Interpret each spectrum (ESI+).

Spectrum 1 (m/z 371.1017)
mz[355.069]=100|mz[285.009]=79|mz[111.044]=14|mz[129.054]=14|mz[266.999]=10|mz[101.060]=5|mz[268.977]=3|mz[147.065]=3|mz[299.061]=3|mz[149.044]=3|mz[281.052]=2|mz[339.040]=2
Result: Low-mass fragments fit 111.044 C6H7O2+, 101.060 C5H9O2+. No confident formula. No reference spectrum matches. Observed at 1.1 min.

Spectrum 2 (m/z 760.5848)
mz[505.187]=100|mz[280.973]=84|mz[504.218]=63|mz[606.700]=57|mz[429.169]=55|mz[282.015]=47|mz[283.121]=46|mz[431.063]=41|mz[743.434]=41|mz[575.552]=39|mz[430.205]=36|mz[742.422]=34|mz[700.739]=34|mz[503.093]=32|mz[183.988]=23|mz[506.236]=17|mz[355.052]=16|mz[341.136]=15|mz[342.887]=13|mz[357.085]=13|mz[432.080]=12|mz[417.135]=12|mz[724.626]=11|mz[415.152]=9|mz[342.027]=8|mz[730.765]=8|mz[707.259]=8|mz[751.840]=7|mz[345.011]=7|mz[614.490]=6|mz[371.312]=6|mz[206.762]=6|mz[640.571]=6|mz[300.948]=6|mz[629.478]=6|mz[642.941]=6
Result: Ion formula probably C42H83NO8P+. Some main peaks are unassigned, so the spectrum may be mixed. Observed at 1.3 min.

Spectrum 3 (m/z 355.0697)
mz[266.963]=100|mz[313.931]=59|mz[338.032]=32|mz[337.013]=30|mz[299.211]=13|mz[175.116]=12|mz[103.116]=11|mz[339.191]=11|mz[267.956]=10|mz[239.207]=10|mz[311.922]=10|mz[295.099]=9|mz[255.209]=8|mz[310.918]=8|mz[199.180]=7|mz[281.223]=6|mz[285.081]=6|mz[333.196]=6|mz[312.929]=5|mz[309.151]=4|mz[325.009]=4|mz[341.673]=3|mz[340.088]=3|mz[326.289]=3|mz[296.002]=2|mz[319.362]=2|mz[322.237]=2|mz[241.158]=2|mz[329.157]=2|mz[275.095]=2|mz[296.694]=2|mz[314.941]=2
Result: Likely siloxane background ion. A better scan would help confirm this. Estimated probability 0.93. Observed at 1.4 min.

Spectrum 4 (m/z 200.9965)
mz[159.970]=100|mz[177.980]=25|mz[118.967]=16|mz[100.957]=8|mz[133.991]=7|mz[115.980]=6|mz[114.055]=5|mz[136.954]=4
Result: Likely inorganic or metal-containing ion. Estimated probability 0.80. Observed at 1.8 min.

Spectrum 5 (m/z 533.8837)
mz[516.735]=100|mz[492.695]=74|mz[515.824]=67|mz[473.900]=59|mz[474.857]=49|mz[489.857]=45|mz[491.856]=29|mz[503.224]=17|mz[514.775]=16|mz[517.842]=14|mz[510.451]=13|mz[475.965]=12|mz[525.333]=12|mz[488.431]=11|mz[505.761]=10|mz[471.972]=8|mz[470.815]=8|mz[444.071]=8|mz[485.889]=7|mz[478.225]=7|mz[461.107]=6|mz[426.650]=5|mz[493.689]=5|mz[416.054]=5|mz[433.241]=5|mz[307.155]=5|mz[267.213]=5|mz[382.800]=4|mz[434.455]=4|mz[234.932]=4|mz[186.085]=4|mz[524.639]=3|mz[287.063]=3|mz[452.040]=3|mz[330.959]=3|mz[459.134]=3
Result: Likely inorganic or metal-containing ion. Estimated probability 0.65. Observed at 1.9 min.

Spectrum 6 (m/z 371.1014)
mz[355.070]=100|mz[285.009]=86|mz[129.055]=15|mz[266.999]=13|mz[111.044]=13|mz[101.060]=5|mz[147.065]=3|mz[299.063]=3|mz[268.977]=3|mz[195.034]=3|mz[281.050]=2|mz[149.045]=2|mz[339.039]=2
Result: Low-mass fragments fit 129.055 C6H9O3+, 111.044 C6H7O2+, 101.060 C5H9O2+. No confident formula. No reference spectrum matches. Observed at 2.2 min.

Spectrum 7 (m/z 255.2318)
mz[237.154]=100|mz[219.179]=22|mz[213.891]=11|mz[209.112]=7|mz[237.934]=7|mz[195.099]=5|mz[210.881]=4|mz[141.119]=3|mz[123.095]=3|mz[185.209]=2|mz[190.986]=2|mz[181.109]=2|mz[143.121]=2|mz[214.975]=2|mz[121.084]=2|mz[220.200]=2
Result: Ion formula probably C16H31O2+. Some main peaks are unassigned, so the spectrum may be mixed. Observed at 2.3 min.

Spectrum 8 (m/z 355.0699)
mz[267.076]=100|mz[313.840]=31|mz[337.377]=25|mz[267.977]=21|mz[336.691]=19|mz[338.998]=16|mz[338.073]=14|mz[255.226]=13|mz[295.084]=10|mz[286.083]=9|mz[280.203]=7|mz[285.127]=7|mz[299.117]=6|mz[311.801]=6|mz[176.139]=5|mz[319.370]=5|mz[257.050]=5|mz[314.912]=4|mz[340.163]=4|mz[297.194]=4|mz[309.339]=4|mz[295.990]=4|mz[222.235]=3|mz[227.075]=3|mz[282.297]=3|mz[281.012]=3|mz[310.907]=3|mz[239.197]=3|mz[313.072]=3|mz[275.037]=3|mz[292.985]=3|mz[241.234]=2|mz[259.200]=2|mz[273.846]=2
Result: Likely siloxane background ion. A better scan would help confirm this. Estimated probability 0.93. Observed at 2.4 min.

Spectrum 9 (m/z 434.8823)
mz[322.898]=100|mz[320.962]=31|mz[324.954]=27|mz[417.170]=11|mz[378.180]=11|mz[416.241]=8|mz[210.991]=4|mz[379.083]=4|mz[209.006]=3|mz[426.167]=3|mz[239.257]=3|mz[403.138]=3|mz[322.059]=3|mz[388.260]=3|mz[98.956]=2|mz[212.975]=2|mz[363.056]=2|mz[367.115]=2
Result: Likely inorganic or metal-containing ion. A better scan would help confirm this. Estimated probability 0.78. Observed at 2.6 min.

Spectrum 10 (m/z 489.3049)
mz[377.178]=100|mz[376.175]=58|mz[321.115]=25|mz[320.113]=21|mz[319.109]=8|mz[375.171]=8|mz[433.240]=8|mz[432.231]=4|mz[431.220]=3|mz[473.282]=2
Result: Ion formula probably C29H44O4P+. What was isolated is the M+2 isotope of that ion. Observed at 2.7 min.

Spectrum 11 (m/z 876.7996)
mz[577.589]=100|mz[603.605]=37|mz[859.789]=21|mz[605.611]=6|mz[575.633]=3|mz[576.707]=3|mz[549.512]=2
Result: The ion is C55H106NO6+. Observed at 3.0 min.

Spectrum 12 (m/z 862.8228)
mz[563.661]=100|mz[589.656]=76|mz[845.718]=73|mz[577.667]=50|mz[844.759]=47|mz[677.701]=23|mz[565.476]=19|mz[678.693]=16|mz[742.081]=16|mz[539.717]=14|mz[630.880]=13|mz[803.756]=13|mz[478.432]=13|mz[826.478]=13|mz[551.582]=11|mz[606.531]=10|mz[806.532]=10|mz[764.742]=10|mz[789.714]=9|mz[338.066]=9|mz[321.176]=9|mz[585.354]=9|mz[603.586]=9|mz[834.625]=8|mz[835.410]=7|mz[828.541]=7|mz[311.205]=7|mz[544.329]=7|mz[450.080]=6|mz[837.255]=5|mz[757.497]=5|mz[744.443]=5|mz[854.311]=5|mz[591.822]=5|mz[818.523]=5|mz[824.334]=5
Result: Ion formula probably C55H108NO5+. A better scan would help confirm this. Observed at 3.0 min.

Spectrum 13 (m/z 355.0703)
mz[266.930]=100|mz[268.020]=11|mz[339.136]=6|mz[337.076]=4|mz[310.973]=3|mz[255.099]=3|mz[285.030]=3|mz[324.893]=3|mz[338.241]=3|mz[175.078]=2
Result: Likely siloxane background ion. A better scan would help confirm this. Estimated probability 0.93. Observed at 3.4 min.

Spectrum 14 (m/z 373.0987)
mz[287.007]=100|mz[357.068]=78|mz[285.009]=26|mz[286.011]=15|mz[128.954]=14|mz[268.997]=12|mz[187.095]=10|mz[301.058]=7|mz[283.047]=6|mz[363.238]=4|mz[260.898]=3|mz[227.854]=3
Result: Formula candidates: C13H17N4O9+ (score 0.15, explains 46%). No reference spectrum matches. Observed at 3.5 min.

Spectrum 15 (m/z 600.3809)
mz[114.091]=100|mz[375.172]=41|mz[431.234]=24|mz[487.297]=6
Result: Low-mass fragments fit 114.091 C6H12NO+. Formula candidates: C35H55NO5P+ (score 0.31, explains 96%). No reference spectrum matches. Observed at 3.7 min.

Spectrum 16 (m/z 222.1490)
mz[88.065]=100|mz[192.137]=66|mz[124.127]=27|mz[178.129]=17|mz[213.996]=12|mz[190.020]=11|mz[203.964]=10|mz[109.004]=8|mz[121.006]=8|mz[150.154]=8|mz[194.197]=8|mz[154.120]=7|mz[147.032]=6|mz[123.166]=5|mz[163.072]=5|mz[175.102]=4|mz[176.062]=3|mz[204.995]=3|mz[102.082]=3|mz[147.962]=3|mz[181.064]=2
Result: Ion formula probably C13H20NO2+. Some main peaks are unassigned, so the spectrum may be mixed. Observed at 3.8 min.

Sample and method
Species: Homo sapiens
Instrument: LTQ Orbitrap Velos
Study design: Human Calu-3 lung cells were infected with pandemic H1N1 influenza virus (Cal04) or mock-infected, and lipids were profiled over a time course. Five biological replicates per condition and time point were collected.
Sample: strain: Calu-3; extract: MPLEx chloroform/methanol, organic phase (lipids); treatment: mock infection; method: lipidomics LC-MS/MS, positive mode, C18 column, LTQ Orbitrap Velos; time: 0 h; material: cultured lung cells, lipid extract
Project: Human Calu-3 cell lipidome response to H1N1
Tags: omics, lipidomics, H7N9
Repository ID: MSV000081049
